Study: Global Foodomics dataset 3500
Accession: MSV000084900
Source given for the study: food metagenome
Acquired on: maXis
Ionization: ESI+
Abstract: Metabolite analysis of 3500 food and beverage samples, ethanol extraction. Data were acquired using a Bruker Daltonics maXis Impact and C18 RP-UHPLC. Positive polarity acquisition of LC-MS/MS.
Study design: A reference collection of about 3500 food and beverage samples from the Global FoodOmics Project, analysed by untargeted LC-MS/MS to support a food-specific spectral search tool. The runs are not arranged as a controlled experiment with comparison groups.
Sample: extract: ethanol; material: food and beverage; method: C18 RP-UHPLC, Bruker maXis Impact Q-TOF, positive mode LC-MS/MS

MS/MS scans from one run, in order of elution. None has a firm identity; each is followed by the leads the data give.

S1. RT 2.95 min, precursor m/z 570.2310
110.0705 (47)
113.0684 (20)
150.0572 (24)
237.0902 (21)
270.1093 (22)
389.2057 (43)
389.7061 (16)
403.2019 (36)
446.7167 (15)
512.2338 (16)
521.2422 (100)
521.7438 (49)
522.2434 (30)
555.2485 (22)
No annotation.

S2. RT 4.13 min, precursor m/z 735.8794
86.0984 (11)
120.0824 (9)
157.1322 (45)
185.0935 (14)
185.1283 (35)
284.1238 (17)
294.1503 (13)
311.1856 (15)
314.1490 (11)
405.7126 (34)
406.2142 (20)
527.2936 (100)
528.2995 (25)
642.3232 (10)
Unknown.

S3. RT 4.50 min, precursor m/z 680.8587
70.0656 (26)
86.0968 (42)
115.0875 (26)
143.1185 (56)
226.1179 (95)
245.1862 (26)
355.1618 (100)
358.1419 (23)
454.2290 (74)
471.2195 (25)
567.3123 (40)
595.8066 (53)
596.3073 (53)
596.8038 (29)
Low-mass fragments fit 143.1185 C7H15N2O+, 86.0968 C5H12N+, 70.0656 C4H8N+. Often a marker: 86.0968 (leucine or isoleucine immonium), 70.0656 (proline immonium); isomers are possible.

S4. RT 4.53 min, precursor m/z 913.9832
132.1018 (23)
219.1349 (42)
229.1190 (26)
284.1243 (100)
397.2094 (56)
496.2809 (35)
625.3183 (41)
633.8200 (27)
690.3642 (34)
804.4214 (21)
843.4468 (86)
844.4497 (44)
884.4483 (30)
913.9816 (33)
Low-mass fragments fit 132.1018 C6H14NO2+.

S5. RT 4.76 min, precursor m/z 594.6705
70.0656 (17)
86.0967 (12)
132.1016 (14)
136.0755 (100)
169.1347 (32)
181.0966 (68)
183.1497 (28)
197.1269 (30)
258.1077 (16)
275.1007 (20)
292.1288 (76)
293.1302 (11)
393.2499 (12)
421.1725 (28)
Low-mass fragments fit 136.0755 C8H10NO+, 132.1016 C6H14NO2+, 86.0967 C5H12N+, 70.0656 C4H8N+. Often a marker: 136.0755 (tyrosine immonium), 70.0656 (proline immonium); isomers are possible.

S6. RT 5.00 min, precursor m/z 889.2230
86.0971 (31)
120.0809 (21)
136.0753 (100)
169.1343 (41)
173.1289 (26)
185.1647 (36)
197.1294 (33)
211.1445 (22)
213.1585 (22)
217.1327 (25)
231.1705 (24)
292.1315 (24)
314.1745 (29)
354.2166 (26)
Low-mass fragments fit 173.1289 C8H17N2O2+, 169.1343 C9H17N2O+, 136.0753 C8H10NO+, 120.0809 C8H10N+, 86.0971 C5H12N+. Often a marker: 136.0753 (tyrosine immonium), 120.0809 (phenylalanine immonium), 86.0971 (leucine or isoleucine immonium); isomers are possible.

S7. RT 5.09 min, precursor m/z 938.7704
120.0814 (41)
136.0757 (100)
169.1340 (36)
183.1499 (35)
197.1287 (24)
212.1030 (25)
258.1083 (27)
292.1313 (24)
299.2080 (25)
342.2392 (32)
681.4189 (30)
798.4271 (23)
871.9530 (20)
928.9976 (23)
Low-mass fragments fit 169.1340 C9H17N2O+, 136.0757 C8H10NO+, 120.0814 C8H10N+. Often a marker: 136.0757 (tyrosine immonium), 120.0814 (phenylalanine immonium); isomers are possible.

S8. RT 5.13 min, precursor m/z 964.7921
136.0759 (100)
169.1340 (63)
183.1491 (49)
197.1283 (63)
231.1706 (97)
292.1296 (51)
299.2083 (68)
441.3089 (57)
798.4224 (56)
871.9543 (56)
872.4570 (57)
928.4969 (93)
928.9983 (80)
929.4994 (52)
Low-mass fragments fit 169.1340 C9H17N2O+, 136.0759 C8H10NO+. Often a marker: 136.0759 (tyrosine immonium); isomers are possible.

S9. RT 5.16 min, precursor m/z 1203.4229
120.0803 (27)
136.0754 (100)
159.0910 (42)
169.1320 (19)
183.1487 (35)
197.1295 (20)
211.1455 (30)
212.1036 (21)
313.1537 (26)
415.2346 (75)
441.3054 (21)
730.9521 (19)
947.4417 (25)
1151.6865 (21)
Low-mass fragments fit 136.0754 C8H10NO+. Often a marker: 136.0754 (tyrosine immonium); isomers are possible.

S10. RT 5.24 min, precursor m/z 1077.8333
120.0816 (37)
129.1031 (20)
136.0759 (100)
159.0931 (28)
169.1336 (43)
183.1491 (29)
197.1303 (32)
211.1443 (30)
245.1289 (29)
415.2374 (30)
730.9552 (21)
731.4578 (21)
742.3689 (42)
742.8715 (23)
Low-mass fragments fit 169.1336 C9H17N2O+, 136.0759 C8H10NO+. Often a marker: 136.0759 (tyrosine immonium); isomers are possible.

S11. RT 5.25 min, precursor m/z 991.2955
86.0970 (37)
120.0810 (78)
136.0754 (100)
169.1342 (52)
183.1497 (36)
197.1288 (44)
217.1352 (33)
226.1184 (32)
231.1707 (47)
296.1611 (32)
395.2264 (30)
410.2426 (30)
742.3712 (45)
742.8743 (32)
Low-mass fragments fit 169.1342 C9H17N2O+, 136.0754 C8H10NO+, 120.0810 C8H10N+, 86.0970 C5H12N+. Often a marker: 136.0754 (tyrosine immonium), 120.0810 (phenylalanine immonium), 86.0970 (leucine or isoleucine immonium); isomers are possible.

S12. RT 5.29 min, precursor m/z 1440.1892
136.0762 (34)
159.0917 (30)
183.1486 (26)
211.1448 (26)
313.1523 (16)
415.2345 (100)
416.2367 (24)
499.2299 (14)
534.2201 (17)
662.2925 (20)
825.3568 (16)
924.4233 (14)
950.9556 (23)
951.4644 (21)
Low-mass fragments fit 159.0917 C10H11N2+, 136.0762 C8H10NO+. Often a marker: 159.0917 (tryptophan immonium), 136.0762 (tyrosine immonium); isomers are possible.

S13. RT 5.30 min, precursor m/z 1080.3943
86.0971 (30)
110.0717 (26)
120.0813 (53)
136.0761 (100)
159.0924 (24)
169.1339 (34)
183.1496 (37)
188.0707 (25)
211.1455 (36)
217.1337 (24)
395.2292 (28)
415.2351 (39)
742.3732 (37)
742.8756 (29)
Low-mass fragments fit 169.1339 C9H17N2O+, 136.0761 C8H10NO+, 120.0813 C8H10N+, 110.0717 C5H8N3+. Often a marker: 136.0761 (tyrosine immonium), 120.0813 (phenylalanine immonium), 110.0717 (histidine immonium); isomers are possible.

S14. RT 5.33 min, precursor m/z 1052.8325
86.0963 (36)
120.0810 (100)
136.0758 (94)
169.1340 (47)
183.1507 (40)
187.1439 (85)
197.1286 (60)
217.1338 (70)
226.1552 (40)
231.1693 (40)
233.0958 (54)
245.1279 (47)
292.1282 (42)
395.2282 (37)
Low-mass fragments fit 169.1340 C9H17N2O+, 136.0758 C8H10NO+, 120.0810 C8H10N+, 86.0963 C5H12N+. Often a marker: 136.0758 (tyrosine immonium), 120.0810 (phenylalanine immonium), 86.0963 (leucine or isoleucine immonium); isomers are possible.

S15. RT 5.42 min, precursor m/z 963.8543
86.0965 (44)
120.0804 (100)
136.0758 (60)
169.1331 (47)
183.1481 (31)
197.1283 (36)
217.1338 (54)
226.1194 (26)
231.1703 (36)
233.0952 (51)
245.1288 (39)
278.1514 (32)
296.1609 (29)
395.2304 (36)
Low-mass fragments fit 136.0758 C8H10NO+, 120.0804 C8H10N+, 86.0965 C5H12N+. Often a marker: 136.0758 (tyrosine immonium), 120.0804 (phenylalanine immonium), 86.0965 (leucine or isoleucine immonium); isomers are possible.

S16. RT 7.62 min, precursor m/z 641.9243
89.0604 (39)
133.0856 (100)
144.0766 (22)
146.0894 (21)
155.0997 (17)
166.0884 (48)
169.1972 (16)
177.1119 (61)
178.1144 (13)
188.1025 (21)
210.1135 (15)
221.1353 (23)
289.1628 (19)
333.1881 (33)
Low-mass fragments fit 144.0766 C5H10N3O2+, 133.0856 C6H13O3+. Often a marker: 133.0856 (polyethylene glycol unit); isomers are possible.

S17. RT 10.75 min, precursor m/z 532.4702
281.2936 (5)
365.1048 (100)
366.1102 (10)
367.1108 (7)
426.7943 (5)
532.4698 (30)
Composition C32H63NNaO3+; not identified further. This ion alone may not settle the call. Much of the strong signal is not assigned to this ion.

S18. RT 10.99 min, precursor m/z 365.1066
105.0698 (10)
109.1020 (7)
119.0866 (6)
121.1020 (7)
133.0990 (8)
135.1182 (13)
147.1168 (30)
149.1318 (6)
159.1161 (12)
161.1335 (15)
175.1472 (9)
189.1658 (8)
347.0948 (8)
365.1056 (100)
Low-mass fragments fit 147.1168 C11H15+, 105.0698 C8H9+.
